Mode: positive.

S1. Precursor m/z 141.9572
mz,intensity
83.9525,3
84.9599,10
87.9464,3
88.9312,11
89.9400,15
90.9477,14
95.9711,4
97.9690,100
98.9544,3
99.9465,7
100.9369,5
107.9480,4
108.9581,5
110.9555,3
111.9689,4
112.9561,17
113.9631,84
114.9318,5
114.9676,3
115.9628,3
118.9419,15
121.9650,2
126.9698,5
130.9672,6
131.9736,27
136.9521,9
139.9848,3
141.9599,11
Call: Likely inorganic or metal-containing ion. RT = 900 s

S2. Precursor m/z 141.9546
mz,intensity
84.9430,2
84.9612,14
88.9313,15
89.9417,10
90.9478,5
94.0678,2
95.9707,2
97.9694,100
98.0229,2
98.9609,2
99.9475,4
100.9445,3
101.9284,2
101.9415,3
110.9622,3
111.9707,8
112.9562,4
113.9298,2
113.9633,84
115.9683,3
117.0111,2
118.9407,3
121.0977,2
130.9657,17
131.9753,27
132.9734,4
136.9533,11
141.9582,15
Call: Likely inorganic or metal-containing ion. RT = 898 s

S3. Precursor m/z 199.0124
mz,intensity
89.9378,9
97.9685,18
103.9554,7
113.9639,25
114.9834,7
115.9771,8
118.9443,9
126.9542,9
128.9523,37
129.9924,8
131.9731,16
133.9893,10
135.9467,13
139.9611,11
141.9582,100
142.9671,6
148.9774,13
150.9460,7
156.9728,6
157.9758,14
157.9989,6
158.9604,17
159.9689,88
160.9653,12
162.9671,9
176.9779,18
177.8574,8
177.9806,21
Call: Likely inorganic or metal-containing ion. RT = 900 s

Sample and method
Acquired on: maXis 4G
Study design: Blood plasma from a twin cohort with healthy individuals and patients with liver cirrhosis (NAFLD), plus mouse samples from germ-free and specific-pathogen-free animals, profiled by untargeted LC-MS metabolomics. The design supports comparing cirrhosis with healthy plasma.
Run type: blank
Data set: Nobel twin study blood plasma
Keywords: blood, serum, twins, NAFLD, Cirrhosis
Accession: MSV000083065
